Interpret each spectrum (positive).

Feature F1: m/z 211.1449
86.096=10 (C5H12N+ loss of C6H7NO2);
98.058=11 (C5H8NO+ loss of C6H11NO);
116.047=10;
123.969=5;
138.126=6 (C9H16N+ loss of C2H3NO2);
141.091=5 (C8H13O2+ loss of C3H6N2);
167.098=8;
169.076=10;
171.987=9;
183.117=10;
183.149=23 (C10H19N2O+ loss of CO);
211.144=100 (C11H19N2O2+ (precursor))
Call: Tentative composition C11H19N2O2+. Likely class: Carboxylic acids and derivatives. May be an in-source fragment. RT = 72 s

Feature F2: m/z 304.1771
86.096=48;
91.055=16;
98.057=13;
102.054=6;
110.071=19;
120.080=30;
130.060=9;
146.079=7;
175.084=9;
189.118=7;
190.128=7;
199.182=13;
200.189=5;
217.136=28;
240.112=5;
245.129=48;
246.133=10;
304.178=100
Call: Low-mass fragments fit 102.054 C4H8NO2+, 91.055 C7H7+, 86.096 C5H12N+. RT = 69 s

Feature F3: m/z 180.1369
84.081=100 (C5H10N+ loss of C6H8O);
86.095=11 (C5H12N+ loss of C6H6O);
97.045=3;
101.108=12;
108.055=4;
111.089=5;
129.102=30;
130.084=5;
130.107=4;
131.063=6;
137.092=6;
138.069=3;
147.116=11;
147.138=5;
153.069=3;
168.070=5;
178.047=5;
180.136=17 (C11H18NO+ (precursor))
Call: Tentative composition C11H18NO+. A better scan would help confirm this. RT = 72 s

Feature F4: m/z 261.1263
84.956=5;
86.058=14;
97.032=5;
113.095=6 (C7H13O+ loss of C4H8N2O2S);
120.082=22;
125.069=6;
130.070=5;
141.102=7 (C7H13N2O+ loss of C4H8O2S);
152.101=10;
169.105=5 (C10H17S+ loss of CH4N2O3);
169.134=12 (C9H17N2O+ loss of C2H4O2S);
169.161=7;
177.102=8 (C10H13N2O+ loss of CH8O2S);
182.128=5;
189.930=5;
197.128=100 (C10H17N2O2+ loss of CH4OS);
225.091=5;
241.120=6
Call: Ion C11H21N2O3S+, likely [M+H]+ of C11H20N2O3S; structure open. Likely class: Carboxylic acids and derivatives. A better scan would help confirm this. RT = 77 s

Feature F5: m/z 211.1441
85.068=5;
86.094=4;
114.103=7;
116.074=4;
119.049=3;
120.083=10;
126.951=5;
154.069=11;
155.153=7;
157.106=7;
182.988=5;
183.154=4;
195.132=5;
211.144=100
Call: Composition C11H19N2O2+; not identified further. A better scan would help confirm this. RT = 75 s

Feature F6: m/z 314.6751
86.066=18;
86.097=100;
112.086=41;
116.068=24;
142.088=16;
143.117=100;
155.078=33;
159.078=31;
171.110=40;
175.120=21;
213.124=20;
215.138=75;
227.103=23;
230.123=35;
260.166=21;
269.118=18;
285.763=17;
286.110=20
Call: Low-mass fragments fit 86.097 C5H12N+. RT = 70 s

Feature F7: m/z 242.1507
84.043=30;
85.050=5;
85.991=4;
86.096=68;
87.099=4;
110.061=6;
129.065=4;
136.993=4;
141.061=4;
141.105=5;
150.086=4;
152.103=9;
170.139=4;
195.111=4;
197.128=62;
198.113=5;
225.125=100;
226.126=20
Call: Composition C11H20N3O3+; not identified further. A better scan would help confirm this. RT = 67 s

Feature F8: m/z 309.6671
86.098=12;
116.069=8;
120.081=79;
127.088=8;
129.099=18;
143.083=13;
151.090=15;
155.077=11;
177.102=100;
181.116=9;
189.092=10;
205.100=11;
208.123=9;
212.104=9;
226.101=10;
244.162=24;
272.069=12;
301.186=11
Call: No confident match or formula. RT = 76 s

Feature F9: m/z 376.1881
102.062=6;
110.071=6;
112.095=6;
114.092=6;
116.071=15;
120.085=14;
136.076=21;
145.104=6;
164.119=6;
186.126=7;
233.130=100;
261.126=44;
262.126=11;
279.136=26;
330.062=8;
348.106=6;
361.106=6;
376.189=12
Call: Composition C19H26N3O5+; not identified further. A better scan would help confirm this. RT = 72 s

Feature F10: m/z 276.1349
84.043=20 (C4H6NO+ loss of C10H12N2O2);
84.081=10 (C5H10N+ loss of C9H8N2O3);
91.055=5 (C7H7+ loss of C7H11N3O3);
103.061=5;
120.053=4;
120.081=100;
120.112=5;
121.085=4;
136.076=10;
168.062=4;
178.136=5;
231.112=49 (C13H15N2O2+ loss of CH3NO);
232.118=9;
241.100=5;
254.085=6;
259.110=47;
260.112=14;
276.134=4 (C14H18N3O3+ (precursor))
Call: Ion C14H18N3O3+, likely [M+H]+ of C14H17N3O3; structure open. A better scan would help confirm this. RT = 73 s

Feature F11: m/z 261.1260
79.052=4;
84.037=4;
85.039=6 (C3H5N2O+ loss of C8H16O2S);
86.061=5;
86.093=6;
101.069=4;
102.054=8 (C4H8NO2+ loss of C7H13NOS);
111.092=4;
120.081=12;
124.043=4 (C3H10NO2S+ loss of C8H11NO);
125.080=4;
130.061=5;
157.133=4 (C8H17N2O+ loss of C3H4O2S);
169.134=12 (C9H17N2O+ loss of C2H4O2S);
177.101=9 (C10H13N2O+ loss of CH8O2S);
197.128=100 (C10H17N2O2+ loss of CH4OS);
198.132=10;
261.130=11
Call: Ion C11H21N2O3S+, likely [M+H]+ of C11H20N2O3S; structure open. Likely class: Carboxylic acids and derivatives. A better scan would help confirm this. RT = 76 s

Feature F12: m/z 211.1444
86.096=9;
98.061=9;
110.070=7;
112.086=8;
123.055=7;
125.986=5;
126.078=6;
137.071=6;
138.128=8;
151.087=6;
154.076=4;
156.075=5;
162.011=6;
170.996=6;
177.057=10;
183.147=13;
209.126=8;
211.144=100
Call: Ion C11H19N2O2+, likely [M+H]+ of C11H18N2O2; structure open. RT = 76 s

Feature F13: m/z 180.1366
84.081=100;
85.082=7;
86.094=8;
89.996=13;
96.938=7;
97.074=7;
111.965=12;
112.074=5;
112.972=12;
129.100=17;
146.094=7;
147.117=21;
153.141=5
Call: Low-mass fragments fit 147.117 C11H15+, 84.081 C5H10N+. RT = 70 s

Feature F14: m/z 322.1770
84.081=5 (C5H10N+);
86.095=3;
120.080=100;
121.084=10;
177.104=5;
183.117=3;
219.149=65 (C13H19N2O+ loss of C3H5NO3);
220.152=4;
223.107=52 (C11H15N2O3+ loss of C5H9NO);
247.143=24 (C14H19N2O2+ loss of C2H5NO2);
255.147=5
Call: Likely Val-Phe-Gly, CC(C)C(N)C(=O)NC(Cc1ccccc1)C(=O)NCC(=O)O or a close isomer (C16H23N3O4, [M+H]+). Likely class: Polypeptides. RT = 75 s.
Chance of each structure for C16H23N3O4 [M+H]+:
  0.77 Val-Phe-Gly, CC(C)C(N)C(=O)NC(Cc1ccccc1)C(=O)NCC(=O)O
  0.23 none of these

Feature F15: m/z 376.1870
86.062=3;
86.097=5 (C5H12N+);
116.070=27 (C5H10NO2+);
129.102=3;
130.047=3;
136.077=26;
137.076=8;
147.040=4;
233.129=100 (C13H17N2O2+ loss of C6H9NO3);
233.164=4 (C14H21N2O+ loss of C5H5NO4);
234.129=11;
261.123=56 (C14H17N2O3+ loss of C5H9NO2);
262.117=7 (C13H16N3O3+ loss of C6H10O2);
279.135=22 (C17H17N3O+•);
280.133=4;
296.114=3;
376.185=9 (C19H26N3O5+ (precursor))
Call: Likely Pro-Tyr-Pro, O=C(NC(Cc1ccc(O)cc1)C(=O)N1CCCC1C(=O)O)C1CCCN1 or a close isomer (C19H25N3O5, [M+H]+). RT = 71 s.
Chance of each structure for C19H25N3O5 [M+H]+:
  0.72 Pro-Tyr-Pro, O=C(NC(Cc1ccc(O)cc1)C(=O)N1CCCC1C(=O)O)C1CCCN1
  0.28 none of these

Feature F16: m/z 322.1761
86.096=7 (C5H12N+);
120.081=100;
121.083=5;
177.100=4 (C10H13N2O+ loss of C6H11NO3);
219.150=71 (C13H19N2O+ loss of C3H5NO3);
220.154=13;
223.108=72 (C11H15N2O3+ loss of C5H9NO);
224.114=8;
247.144=21 (C14H19N2O2+ loss of C2H5NO2);
322.177=5 (C16H24N3O4+ (precursor))
Call: Likely Val-Phe-Gly, CC(C)C(N)C(=O)NC(Cc1ccccc1)C(=O)NCC(=O)O or a close isomer (C16H23N3O4, [M+H]+). Likely class: Polypeptides. RT = 74 s.
Chance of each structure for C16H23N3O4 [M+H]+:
  0.78 Val-Phe-Gly, CC(C)C(N)C(=O)NC(Cc1ccccc1)C(=O)NCC(=O)O
  0.22 none of these

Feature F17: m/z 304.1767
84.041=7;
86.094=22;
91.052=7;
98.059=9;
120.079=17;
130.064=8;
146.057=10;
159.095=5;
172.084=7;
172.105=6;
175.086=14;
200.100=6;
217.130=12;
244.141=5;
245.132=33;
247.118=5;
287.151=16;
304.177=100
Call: Composition C15H22N5O2+; not identified further. A better scan would help confirm this. RT = 70 s

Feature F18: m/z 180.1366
84.080=100 (C5H10N+ loss of C6H8O);
86.096=11 (C5H12N+ loss of C6H6O);
91.053=3;
95.049=3;
101.107=8;
125.066=3;
129.102=32;
132.102=10;
133.069=5;
134.106=3;
135.075=3;
147.112=20;
150.081=4;
151.983=4;
153.141=4;
180.133=7
Call: Tentative composition C11H18NO+. A better scan would help confirm this. RT = 71 s

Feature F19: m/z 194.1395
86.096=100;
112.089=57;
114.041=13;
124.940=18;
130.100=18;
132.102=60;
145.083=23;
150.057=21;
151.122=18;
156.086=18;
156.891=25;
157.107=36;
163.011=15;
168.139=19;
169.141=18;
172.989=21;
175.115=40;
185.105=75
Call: Tentative composition C8H20NO4+. A better scan would help confirm this. RT = 77 s

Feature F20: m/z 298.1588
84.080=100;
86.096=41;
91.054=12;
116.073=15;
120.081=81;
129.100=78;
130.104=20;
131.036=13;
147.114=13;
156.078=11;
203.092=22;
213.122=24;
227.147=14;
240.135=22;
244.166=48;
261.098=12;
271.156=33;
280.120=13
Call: Low-mass fragments fit 91.054 C7H7+, 86.096 C5H12N+, 84.080 C5H10N+. RT = 69 s

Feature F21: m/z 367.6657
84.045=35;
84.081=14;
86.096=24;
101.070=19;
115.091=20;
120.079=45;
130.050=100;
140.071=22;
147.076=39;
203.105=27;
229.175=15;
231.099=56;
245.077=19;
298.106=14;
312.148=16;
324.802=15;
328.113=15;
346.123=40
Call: Low-mass fragments fit 140.071 C7H10NO2+, 130.050 C5H8NO3+, 101.070 C4H9N2O+, 86.096 C5H12N+, 84.081 C5H10N+. RT = 67 s

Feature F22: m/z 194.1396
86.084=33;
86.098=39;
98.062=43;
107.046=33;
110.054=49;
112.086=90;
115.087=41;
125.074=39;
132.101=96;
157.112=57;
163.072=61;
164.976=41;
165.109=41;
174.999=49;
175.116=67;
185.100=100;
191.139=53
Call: Tentative composition C8H20NO4+. A better scan would help confirm this. Much of the strong signal is not assigned to this ion. RT = 77 s

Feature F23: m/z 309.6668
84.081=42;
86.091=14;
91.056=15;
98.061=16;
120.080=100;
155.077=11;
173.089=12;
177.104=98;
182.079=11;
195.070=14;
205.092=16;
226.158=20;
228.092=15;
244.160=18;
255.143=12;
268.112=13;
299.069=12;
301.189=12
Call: Low-mass fragments fit 84.081 C5H10N+. RT = 76 s

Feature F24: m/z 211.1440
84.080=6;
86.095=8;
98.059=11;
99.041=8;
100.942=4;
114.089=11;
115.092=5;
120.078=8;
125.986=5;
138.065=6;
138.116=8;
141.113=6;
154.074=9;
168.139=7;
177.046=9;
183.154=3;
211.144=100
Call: Tentatively Cyclo(proline-leucine), CC(C)CC1NC(=O)C2CCCN2C1=O or a related isomer (C11H18N2O2, [M+H]+). RT = 76 s

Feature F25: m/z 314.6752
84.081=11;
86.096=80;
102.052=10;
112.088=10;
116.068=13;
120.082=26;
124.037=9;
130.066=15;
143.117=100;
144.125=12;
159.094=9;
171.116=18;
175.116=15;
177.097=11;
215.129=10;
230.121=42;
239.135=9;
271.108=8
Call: Low-mass fragments fit 86.096 C5H12N+, 84.081 C5H10N+. RT = 68 s

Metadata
Study organism: Homo sapiens
Instrument: maXis
This injection: strain: Streptococcus sp. BS29a; method: C18 reverse phase, positive ESI, maXis Impact HD; setting: aerobic; medium: brain heart infusion broth; material: culture supernatant; extract: SPE, 100% methanol elution
Data set: HMP cultures full set
